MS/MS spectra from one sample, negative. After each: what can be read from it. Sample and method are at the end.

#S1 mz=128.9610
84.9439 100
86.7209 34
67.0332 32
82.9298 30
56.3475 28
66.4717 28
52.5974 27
Reads as inorganic or metal-containing ion. A better scan would help confirm this. (p = 0.78) The spectrum may be mixed. Retention 13.8 min. Energy setting: 53.

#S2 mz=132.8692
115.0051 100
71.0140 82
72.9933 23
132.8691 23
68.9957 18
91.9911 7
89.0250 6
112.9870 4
No formula scored well. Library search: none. The spectrum may be mixed. Retention 14.1 min. Energy setting: 53.

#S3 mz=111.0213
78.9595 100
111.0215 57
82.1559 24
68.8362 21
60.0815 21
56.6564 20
Reads as inorganic or metal-containing ion. A better scan would help confirm this. (p = 0.78). Retention 14.2 min. Energy setting: 53.

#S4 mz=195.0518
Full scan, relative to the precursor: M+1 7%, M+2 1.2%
75.0090 100 C2H3O3-
59.0136 37 C2H3O2-
195.0523 35 C6H11O7- precursor
71.0140 16 C3H3O2-
72.9932 12 C2HO3-
129.0207 10
91.9925 8
72.0292 7
58.0067 6
[M-H]- of C6H12O7; a weak lead is Gluconic acid, O=C(O)C(O)C(O)C(O)C(O)CO or something close to it. (p = 0.69). Retention 13.9 min. Energy setting: 53.
Structure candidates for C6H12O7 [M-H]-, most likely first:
- 0.48 Gluconic acid, O=C(O)C(O)C(O)C(O)C(O)CO
- 0.06 6-(hydroxymethyl)oxane-2,2,3,4,5-pentol, OCC1OC(O)(O)C(O)C(O)C1O
- 0.05 2-[(1R)-1,2-dihydroxyethoxy]-3,4-dihydroxybutanoic acid, O=C(O)C(OC(O)CO)C(O)CO
- 0.04 2-hydroperoxy-6-(hydroxymethyl)oxane-3,4,5-triol, OCC1OC(OO)C(O)C(O)C1O
- 0.37 something else

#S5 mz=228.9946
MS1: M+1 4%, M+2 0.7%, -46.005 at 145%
68.9959 100 CF3-
112.9872 26
182.9897 6 C3HF6O2- (CH2O2 lost)
Best ion formula, uncertain: C4H3F6O4-. (p = 0.84). Retention 13.9 min. Energy setting: 53.

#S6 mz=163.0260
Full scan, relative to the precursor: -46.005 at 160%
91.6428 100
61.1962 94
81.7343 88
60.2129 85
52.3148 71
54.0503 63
Best ion formula, uncertain: C6H3N4O2-. A better scan would help confirm this. Much of the strong signal is not assigned to this ion. Retention 14.2 min. Energy setting: 53.

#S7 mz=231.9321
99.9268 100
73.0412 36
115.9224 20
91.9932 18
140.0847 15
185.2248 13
Reads as inorganic or metal-containing ion. A better scan would help confirm this. (p = 0.78). Retention 14.0 min. Energy setting: 53.

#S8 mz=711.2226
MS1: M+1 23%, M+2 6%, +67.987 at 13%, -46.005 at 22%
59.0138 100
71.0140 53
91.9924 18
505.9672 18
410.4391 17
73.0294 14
By mass alone: 73.0294 C3H5O2-, 71.0140 C3H3O2-, 59.0138 C2H3O2-. Formula candidates: C27H43N4O14S2- (75% of fragment height). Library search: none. Retention 13.8 min. Energy setting: 53.

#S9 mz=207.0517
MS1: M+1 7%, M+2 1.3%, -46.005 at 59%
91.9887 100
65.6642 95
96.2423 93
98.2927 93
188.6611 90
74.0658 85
Composition C7H11O7-; not identified further. A better scan would help confirm this. Much of the strong signal is not assigned to this ion. Retention 14.1 min. Energy setting: 53.

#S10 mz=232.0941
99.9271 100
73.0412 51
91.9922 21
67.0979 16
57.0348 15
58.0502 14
By mass alone: 73.0412 C2H5N2O-, 57.0348 C3H5O-. No formula scored well. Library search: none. The spectrum may be mixed. Retention 13.9 min. Energy setting: 53.

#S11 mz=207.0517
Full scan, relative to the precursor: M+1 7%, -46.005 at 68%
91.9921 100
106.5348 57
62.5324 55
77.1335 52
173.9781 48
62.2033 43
Composition C7H11O7-; not identified further. A better scan would help confirm this. Much of the strong signal is not assigned to this ion. Retention 14.2 min. Energy setting: 53.

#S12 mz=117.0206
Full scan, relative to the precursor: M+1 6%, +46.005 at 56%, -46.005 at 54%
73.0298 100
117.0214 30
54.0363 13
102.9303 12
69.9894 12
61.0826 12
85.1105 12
Best ion formula, uncertain: C5HN4-. This ion alone may not settle the call. Retention 13.9 min. Energy setting: 53.

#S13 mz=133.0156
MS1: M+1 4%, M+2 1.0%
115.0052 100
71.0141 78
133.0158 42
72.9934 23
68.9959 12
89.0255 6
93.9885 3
Best ion formula, uncertain: C5HN4O-. A better scan would help confirm this. Retention 13.9 min. Energy setting: 53.

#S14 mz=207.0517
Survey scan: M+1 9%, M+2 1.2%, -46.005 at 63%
73.0298 100 C3H5O2-
161.0465 63 C6H9O5- (CH2O2 lost)
59.0138 35 C2H3O2-
91.9918 25
71.0142 16 C3H3O2-
85.0301 12 C4H5O2-
53.0360 12
56.0489 10
Composition C7H11O7-; not identified further. A better scan would help confirm this. (p = 0.95). Retention 14.1 min. Energy setting: 53.

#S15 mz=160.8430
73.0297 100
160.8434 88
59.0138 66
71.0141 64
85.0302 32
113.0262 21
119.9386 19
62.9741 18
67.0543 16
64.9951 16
No formula scored well. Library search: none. The spectrum may be mixed. Retention 14.0 min. Energy setting: 53.

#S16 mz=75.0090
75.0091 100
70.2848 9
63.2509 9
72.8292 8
Composition C2H3O3-; not identified further. A better scan would help confirm this. Retention 14.1 min. Energy setting: 53.

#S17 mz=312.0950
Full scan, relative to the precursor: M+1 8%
134.0488 100 C7H6N2O-•
91.9915 50
107.0382 43 C6H5NO-•
137.9488 35
162.0388 30
Best ion formula, uncertain: C11H14N5O6-. (p = 0.52). Retention 13.9 min. Energy setting: 53.
Structure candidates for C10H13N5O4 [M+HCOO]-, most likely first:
- 0.30 Adenosine, Nc1ncnc2c1ncn2C1OC(CO)C(O)C1O
- 0.70 something else

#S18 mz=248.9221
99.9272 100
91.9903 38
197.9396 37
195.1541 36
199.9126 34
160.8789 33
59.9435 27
Reads as inorganic or metal-containing ion. (p = 0.65). Retention 14.2 min. Energy setting: 53.

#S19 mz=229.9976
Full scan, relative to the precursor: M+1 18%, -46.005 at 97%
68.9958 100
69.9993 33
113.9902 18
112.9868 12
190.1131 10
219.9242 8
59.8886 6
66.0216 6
Best ion formula, uncertain: C4H3F6O4-. The selected precursor is its M+1 isotope peak. (p = 0.88). Retention 14.0 min. Energy setting: 53.

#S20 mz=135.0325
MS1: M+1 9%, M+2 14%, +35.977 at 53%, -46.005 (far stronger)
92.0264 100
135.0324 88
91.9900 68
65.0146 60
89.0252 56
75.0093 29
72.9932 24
Neutral losses: HNCO to 92.0264. No formula scored well. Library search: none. Retention 13.9 min. Energy setting: 53.

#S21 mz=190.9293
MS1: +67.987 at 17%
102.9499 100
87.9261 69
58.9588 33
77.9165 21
Reads as inorganic or metal-containing ion. (p = 0.65). Retention 14.1 min. Energy setting: 53.

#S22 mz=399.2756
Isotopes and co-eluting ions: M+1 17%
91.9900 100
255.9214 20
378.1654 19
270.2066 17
Best ion formula, uncertain: C22H39O6-. A better scan would help confirm this. (p = 0.89). Retention 13.8 min. Energy setting: 53.

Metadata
Organism: Mus musculus
Mass spectrometer: Thermo Q Exactive Orbitrap
Treatment: vehicle (saline)
Time: 4 h after injection
Material: duodenum intestinal content
This injection: sample source: Intestinal content; treatment group: Vehicle; chromatography: HILIC; Merck SeQuant ZIC-HILIC (150 x 2.1 mm, 5 µm)
Study: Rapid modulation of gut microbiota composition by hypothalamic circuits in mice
